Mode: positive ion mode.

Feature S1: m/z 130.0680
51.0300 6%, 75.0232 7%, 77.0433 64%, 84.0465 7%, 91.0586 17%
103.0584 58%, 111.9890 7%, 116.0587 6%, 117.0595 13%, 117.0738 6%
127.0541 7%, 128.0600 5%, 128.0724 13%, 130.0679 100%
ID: Best ion formula, uncertain: C6H12NS+. RT 98 s.

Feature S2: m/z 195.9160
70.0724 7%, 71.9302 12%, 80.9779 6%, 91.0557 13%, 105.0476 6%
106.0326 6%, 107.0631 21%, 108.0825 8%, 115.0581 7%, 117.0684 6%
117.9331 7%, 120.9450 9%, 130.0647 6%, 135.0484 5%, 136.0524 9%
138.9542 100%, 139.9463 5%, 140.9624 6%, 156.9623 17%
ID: Likely inorganic or metal-containing ion. A better scan would help confirm this. Confidence 0.77. RT 126 s.

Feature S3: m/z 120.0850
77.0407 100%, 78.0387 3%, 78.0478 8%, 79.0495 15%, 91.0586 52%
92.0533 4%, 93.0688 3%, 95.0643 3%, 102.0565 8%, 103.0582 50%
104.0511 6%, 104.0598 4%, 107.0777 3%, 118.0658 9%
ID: Ion formula C5H14NS+; adduct and structure open. RT 101 s.

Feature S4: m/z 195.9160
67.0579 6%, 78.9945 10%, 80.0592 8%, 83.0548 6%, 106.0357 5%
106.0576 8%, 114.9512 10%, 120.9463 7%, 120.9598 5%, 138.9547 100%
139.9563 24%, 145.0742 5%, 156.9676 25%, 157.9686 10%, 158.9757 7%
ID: Likely inorganic or metal-containing ion. Confidence 0.80. RT 142 s.

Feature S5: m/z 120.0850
77.0408 100%, 77.0672 4%, 77.0826 4%, 78.0347 6%, 78.0393 8%
78.0446 8%, 80.0514 7%, 91.0570 49% (C4H11S+ (CH3N lost)), 92.0651 6%, 102.0512 5%
103.0568 70% (C5H11S+ (NH3 lost)), 104.0587 4%
ID: Ion formula C5H14NS+; adduct and structure open. Confidence 0.95. RT 95 s.

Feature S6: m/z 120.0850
65.0445 13%, 77.0420 100% (C3H9S+ (C2H5N lost)), 78.0401 15%, 80.0553 14%, 82.0620 6%
91.0370 15%, 91.0562 11%, 91.0588 20%, 91.0663 27%, 92.0516 5%
92.0652 16%, 93.0617 11%, 102.0565 5%, 103.0575 50% (C5H11S+ (NH3 lost)), 117.0565 6%
ID: Ion formula C5H14NS+; adduct and structure open. A better scan would help confirm this. Confidence 0.93. RT 124 s.

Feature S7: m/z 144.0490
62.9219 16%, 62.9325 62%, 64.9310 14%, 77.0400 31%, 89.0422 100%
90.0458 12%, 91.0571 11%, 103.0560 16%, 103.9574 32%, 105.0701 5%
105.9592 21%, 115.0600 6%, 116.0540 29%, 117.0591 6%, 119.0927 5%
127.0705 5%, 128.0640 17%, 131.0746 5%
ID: Best ion formula, uncertain: C6H10NOS+. Much of the strong signal is not assigned to this ion. RT 121 s.

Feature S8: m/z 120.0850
74.0196 4%, 77.0414 100% (C3H9S+ (C2H5N lost)), 78.0373 5% (C2H8NS+ (C3H6 lost)), 78.0470 14%, 79.0414 5%
82.0548 3%, 91.0542 36%, 91.0634 9%, 91.1126 4%, 92.0595 8%
93.0643 5%, 103.0576 31% (C5H11S+ (NH3 lost)), 104.0558 13%, 118.0685 7%
ID: Best ion formula, uncertain: C5H14NS+. The call may need more than this one scan. Confidence 0.77. RT 103 s.

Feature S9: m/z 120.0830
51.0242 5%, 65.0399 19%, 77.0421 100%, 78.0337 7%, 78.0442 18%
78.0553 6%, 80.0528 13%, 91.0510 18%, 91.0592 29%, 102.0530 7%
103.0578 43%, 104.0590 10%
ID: Best ion formula, uncertain: C8H10N+. May be an in-source fragment. Much of the strong signal is not assigned to this ion. RT 130 s.

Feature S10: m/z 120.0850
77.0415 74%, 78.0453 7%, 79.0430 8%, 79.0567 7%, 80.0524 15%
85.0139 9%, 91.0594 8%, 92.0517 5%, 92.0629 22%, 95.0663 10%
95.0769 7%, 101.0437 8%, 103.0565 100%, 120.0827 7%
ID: Ion formula C5H14NS+; adduct and structure open. A better scan would help confirm this. RT 124 s.

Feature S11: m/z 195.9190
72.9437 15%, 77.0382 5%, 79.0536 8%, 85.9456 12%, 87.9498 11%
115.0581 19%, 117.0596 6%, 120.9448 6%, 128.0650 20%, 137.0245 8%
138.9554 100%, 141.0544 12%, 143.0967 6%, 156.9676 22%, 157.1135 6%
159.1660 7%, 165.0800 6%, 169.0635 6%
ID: Likely inorganic or metal-containing ion. A better scan would help confirm this. Confidence 0.78. RT 144 s.

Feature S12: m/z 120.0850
51.0202 7%, 77.0420 100% (C3H9S+ (C2H5N lost)), 78.0406 5%, 91.0576 43% (C4H11S+ (CH3N lost)), 92.0613 8%
93.0709 10%, 95.0435 5%, 102.0458 7%, 103.0568 87% (C5H11S+ (NH3 lost)), 117.0558 7%
118.0711 3%, 120.0862 3%
ID: Ion formula C5H14NS+; adduct and structure open. A better scan would help confirm this. Confidence 0.93. RT 96 s.

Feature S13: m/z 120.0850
51.0271 14%, 77.0421 100% (C3H9S+ (C2H5N lost)), 77.9541 5%, 78.0433 18%, 80.0505 16%
91.0567 55% (C4H11S+ (CH3N lost)), 94.0709 6%, 96.0465 5%, 96.0903 8%, 102.0570 5%
103.0587 40%, 104.0560 30%, 104.0653 5%, 117.0574 14%, 118.0693 14%
ID: Best ion formula, uncertain: C5H14NS+. A better scan would help confirm this. Confidence 0.71. RT 110 s.

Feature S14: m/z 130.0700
75.0247 2%, 76.0394 2%, 77.0423 27% (C3H9S+ (C3H3N lost)), 80.0532 2%, 84.0874 2%
93.0620 2%, 102.0473 8%, 103.0578 26% (C5H11S+ (HCN lost)), 103.0844 4%, 104.0623 2%
124.9690 2%, 126.0484 2%, 128.0506 15%, 130.0692 100% (C6H12NS+ precursor)
ID: Best ion formula, uncertain: C6H12NS+. A better scan would help confirm this. Confidence 0.64. RT 95 s.

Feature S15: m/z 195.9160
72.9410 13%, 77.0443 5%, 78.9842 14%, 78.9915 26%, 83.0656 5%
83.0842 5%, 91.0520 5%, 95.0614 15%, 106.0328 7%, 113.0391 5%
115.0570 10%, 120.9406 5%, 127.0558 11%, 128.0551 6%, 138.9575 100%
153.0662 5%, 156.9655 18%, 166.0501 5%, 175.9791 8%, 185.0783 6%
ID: Likely inorganic or metal-containing ion. A better scan would help confirm this. Confidence 0.78. RT 142 s.

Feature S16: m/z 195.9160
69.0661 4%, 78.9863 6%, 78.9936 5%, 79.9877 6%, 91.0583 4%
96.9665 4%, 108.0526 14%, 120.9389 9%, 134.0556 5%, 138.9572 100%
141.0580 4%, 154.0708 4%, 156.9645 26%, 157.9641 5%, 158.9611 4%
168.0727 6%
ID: Likely inorganic or metal-containing ion. Confidence 0.80. RT 150 s.

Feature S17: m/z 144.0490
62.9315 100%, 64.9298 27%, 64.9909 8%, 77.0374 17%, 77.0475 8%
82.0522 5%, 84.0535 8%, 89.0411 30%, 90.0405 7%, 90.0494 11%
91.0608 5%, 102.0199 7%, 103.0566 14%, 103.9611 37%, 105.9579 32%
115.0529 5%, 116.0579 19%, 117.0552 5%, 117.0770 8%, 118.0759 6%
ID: Best ion formula, uncertain: C6H10NOS+. Much of the strong signal is not assigned to this ion. RT 119 s.

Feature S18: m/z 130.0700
77.0425 84% (C3H9S+ (C3H3N lost)), 91.0541 3%, 102.0508 6%, 103.0573 64% (C5H11S+ (HCN lost)), 104.0596 7%
128.0545 11%, 130.0699 100% (C6H12NS+ precursor)
ID: Best ion formula, uncertain: C6H12NS+. A better scan would help confirm this. Confidence 0.70. RT 93 s.

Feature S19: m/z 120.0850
51.0265 5%, 65.0449 4%, 75.0296 3%, 77.0423 100% (C3H9S+ (C2H5N lost)), 77.0650 4%
78.0347 16%, 78.0487 7%, 80.0513 12%, 83.0663 10%, 91.0582 85% (C4H11S+ (CH3N lost))
92.0647 8%, 93.0584 6%, 102.0497 14%, 103.0589 41%, 104.0596 7%
105.0515 3%, 117.0577 4%, 120.0817 9%
ID: Best ion formula, uncertain: C5H14NS+. The call may need more than this one scan. Confidence 0.54. RT 101 s.

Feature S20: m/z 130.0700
77.0419 53% (C3H9S+ (C3H3N lost)), 78.0450 6%, 81.9426 5%, 89.0453 3%, 101.0424 4% (C5H9S+ (CH3N lost))
102.0532 4%, 103.0586 39% (C5H11S+ (HCN lost)), 104.0648 6%, 128.0438 5%, 128.0551 10%
130.0699 100% (C6H12NS+ precursor)
ID: Best ion formula, uncertain: C6H12NS+. A better scan would help confirm this. Confidence 0.68. RT 94 s.

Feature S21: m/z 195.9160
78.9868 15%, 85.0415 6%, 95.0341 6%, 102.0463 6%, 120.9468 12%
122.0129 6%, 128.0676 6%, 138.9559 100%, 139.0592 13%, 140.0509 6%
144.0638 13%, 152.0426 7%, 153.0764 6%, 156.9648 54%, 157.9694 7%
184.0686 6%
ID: Likely inorganic or metal-containing ion. Confidence 0.80. RT 148 s.

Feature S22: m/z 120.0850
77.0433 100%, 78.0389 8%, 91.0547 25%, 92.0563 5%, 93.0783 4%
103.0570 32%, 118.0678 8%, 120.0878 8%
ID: Ion formula C5H14NS+; adduct and structure open. RT 115 s.
